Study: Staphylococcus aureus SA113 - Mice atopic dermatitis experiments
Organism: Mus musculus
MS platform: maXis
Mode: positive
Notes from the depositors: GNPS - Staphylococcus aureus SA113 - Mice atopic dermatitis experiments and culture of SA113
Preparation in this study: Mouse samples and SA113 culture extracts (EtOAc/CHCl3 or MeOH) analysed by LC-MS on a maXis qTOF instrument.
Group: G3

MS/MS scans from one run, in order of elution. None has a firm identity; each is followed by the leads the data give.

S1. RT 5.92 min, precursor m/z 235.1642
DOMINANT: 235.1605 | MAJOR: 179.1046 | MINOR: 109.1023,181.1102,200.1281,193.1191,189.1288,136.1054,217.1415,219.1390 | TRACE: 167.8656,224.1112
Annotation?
Mass differences fit H2O + NH3 to 200.1281, C3H6 to 193.1191, C4H8 to 179.1046. Candidate ion formulas, none certain: C10H23N2O4+, score 0.09.

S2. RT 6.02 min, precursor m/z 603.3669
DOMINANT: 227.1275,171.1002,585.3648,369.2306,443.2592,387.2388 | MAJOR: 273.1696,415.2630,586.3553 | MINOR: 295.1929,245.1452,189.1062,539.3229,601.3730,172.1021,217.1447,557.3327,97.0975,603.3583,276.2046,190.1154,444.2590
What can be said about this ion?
Mass differences fit H2O to 585.3648, C2H6O to 557.3327.

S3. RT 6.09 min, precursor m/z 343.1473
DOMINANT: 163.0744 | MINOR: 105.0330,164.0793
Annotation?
[M+H]+ of C20H22O5; best candidate, uncertain: Di(propylene glycol) dibenzoate, CC(COCC(C)OC(=O)c1ccccc1)OC(=O)c1ccccc1. Likely class: Benzene and substituted derivatives.
Peak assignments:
- 163.0744 C10H11O2+ loss of C10H12O3
- 105.0330 C7H5O+
Possible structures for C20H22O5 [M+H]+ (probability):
- 61% Di(propylene glycol) dibenzoate, CC(COCC(C)OC(=O)c1ccccc1)OC(=O)c1ccccc1
- 11% 2-(2-benzoyloxypropoxy)propyl benzoate, CC(COC(=O)c1ccccc1)OCC(C)OC(=O)c1ccccc1
- 10% 3-(3-benzoyloxypropoxy)propyl benzoate, O=C(OCCCOCCCOC(=O)c1ccccc1)c1ccccc1
- 9% 2-(1-benzoyloxypropan-2-yloxy)propyl benzoate, CC(COC(=O)c1ccccc1)OC(C)COC(=O)c1ccccc1
- 9% other

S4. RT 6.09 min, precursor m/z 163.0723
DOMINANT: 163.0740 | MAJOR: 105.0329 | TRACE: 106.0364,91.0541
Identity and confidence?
Tentative composition C10H11O2+. A better scan would help confirm this.
Peak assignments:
- 163.0740 C10H11O2+ (precursor)
- 105.0329 C7H5O+ loss of C3H6O
- 91.0541 C7H7+ loss of C3H4O2
Possible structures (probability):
- 28% Benzoylacetone, CC(=O)CC(=O)c1ccccc1 as [M+H]+
- 14% Allyl benzoate, C=CCOC(=O)c1ccccc1 as [M+H]+
- 4% 3-hydroxypropyl benzoate, O=C(OCCCO)c1ccccc1 as [M+H-H2O]+
- 54% other

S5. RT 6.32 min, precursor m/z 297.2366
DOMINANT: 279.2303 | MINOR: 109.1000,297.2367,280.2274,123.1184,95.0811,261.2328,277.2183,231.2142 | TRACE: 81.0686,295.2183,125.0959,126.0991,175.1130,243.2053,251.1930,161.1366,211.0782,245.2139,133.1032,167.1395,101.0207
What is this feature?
Mass differences fit H2O to 279.2303. Low-mass fragments fit 123.1184 C9H15+.

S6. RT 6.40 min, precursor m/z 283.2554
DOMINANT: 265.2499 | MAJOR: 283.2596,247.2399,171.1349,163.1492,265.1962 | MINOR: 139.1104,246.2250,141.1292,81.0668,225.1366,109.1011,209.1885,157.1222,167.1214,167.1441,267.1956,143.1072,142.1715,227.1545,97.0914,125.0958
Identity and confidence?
Unknown.

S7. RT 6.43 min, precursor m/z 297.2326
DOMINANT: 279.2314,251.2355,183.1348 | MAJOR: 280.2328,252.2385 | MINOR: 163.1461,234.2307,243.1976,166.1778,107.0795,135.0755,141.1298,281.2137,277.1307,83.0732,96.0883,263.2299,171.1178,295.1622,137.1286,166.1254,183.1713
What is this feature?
Low-mass fragments fit 171.1178 C13H15+.

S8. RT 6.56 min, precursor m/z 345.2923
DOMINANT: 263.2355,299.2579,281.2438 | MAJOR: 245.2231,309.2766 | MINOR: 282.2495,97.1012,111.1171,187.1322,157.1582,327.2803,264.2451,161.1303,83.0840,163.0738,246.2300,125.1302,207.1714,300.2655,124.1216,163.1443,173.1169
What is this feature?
Mass differences fit 2 H2O to 309.2766. Low-mass fragments fit 111.1171 C8H15+, 97.1012 C7H13+, 83.0840 C6H11+.

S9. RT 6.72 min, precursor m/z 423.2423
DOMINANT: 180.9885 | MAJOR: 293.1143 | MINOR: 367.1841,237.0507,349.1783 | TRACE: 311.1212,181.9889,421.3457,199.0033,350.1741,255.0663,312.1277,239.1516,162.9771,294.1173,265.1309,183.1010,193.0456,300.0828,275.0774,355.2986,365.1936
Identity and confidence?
[M+H]+ of C20H39O7P, probably dibutyl 2-dibutoxyphosphorylbutanedioate, CCCCOC(=O)CC(C(=O)OCCCC)P(=O)(OCCCC)OCCCC.
Peak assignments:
- 349.1783 C16H30O6P+ loss of C4H10O
- 293.1143 C12H22O6P+ loss of C8H18O
- 237.0507 C8H14O6P+ loss of C12H26O
- 180.9885 C4H6O6P+
Possible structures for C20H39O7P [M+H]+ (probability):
- 73% dibutyl 2-dibutoxyphosphorylbutanedioate, CCCCOC(=O)CC(C(=O)OCCCC)P(=O)(OCCCC)OCCCC
- 27% other

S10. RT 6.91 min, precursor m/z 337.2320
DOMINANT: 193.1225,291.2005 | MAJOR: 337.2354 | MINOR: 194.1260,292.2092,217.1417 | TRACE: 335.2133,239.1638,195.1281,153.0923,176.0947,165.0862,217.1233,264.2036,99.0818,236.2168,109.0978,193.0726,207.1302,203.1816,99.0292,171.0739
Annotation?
Tentative composition C20H33O4+. A better scan would help confirm this.

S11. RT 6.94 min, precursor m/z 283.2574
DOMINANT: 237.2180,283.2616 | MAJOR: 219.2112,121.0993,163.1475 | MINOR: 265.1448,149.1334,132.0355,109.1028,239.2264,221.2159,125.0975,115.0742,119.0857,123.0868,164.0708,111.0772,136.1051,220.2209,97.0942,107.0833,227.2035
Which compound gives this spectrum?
Mass differences fit C2H6O to 237.2180.

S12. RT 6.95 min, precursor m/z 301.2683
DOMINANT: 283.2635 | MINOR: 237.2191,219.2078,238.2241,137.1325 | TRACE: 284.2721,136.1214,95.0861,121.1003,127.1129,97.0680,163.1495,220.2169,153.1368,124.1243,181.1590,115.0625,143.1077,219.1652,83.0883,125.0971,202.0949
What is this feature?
C18H37O3+; most likely C18H36O3 as [M+H]+. No structure assigned. Likely class: Fatty Acyls. A better scan would help confirm this.
Peak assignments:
- 283.2635 C18H35O2+ loss of H2O
- 163.1495 C12H19+ loss of C6H18O3
- 137.1325 C10H17+ loss of C8H20O3
- 127.1129 C8H15O+ loss of C10H22O2
- 121.1003 C9H13+ loss of C9H24O3
- 95.0861 C7H11+

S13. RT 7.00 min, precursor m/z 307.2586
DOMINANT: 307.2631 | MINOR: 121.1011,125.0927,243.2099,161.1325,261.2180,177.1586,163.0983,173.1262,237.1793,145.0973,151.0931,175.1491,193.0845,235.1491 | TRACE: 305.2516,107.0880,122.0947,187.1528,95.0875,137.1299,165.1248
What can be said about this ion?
Tentative composition C20H35O2+. A better scan would help confirm this.

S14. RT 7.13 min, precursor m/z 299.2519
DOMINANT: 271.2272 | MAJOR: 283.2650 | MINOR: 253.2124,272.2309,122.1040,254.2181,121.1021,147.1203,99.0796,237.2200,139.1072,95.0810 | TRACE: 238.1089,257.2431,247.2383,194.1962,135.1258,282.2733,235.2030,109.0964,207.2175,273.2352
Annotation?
Mass differences fit C2H6O to 253.2124. Low-mass fragments fit 121.1021 C9H13+.

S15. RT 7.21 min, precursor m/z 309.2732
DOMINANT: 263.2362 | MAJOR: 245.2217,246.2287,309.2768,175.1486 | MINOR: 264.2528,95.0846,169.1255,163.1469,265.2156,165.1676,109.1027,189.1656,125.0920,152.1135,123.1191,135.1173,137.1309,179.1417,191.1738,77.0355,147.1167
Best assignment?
Tentative composition C20H37O2+. A better scan would help confirm this. Some main peaks are unassigned, so the spectrum may be mixed.

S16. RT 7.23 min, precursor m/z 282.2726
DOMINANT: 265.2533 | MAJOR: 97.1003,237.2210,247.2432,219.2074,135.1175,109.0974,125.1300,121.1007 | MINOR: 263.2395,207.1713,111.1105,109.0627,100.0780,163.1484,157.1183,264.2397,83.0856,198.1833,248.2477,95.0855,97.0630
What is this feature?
Unknown.

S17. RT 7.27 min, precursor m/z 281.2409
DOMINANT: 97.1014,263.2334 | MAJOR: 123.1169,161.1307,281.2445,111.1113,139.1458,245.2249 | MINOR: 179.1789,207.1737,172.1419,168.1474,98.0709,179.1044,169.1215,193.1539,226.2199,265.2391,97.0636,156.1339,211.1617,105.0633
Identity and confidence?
Mass differences fit H2O to 263.2334.

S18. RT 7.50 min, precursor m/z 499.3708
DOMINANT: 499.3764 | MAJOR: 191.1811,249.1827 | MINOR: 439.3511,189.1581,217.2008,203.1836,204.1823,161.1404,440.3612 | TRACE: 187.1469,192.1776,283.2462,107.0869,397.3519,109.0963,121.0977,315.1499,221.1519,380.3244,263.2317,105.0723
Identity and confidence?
Mass differences fit C2H4O2 to 439.3511. Low-mass fragments fit 161.1404 C6H17N4O+, 107.0869 C8H11+.

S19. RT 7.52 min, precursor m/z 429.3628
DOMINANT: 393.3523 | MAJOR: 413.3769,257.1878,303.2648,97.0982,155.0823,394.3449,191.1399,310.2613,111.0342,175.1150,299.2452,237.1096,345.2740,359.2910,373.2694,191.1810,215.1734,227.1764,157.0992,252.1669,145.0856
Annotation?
Candidate ion formulas, none certain: C24H49N2O4+, score 0.13.

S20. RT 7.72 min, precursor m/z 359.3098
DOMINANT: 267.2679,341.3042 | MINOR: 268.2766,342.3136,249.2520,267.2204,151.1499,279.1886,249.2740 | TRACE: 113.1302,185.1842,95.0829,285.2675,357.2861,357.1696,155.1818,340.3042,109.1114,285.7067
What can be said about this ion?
A weak lead: MG 18:0, C21H42O4, [M+H]+. A better scan would help confirm this.
Peak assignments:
- 341.3042 C21H41O3+ loss of H2O
- 267.2679 C18H35O+ loss of C3H8O3
- 151.1499 C11H19+

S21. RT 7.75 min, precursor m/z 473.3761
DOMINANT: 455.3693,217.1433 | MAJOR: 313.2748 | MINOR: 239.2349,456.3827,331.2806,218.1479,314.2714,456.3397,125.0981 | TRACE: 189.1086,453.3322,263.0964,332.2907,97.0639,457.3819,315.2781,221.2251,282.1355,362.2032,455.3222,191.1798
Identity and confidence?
Mass differences fit H2O to 455.3693. Low-mass fragments fit 125.0981 C8H13O+.

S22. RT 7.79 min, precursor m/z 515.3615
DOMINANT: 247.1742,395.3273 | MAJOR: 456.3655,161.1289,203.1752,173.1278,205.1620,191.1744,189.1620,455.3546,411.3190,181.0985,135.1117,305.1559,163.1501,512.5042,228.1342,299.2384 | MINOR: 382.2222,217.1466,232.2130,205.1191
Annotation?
Low-mass fragments fit 163.1501 C12H19+, 135.1117 C5H15N2O2+.
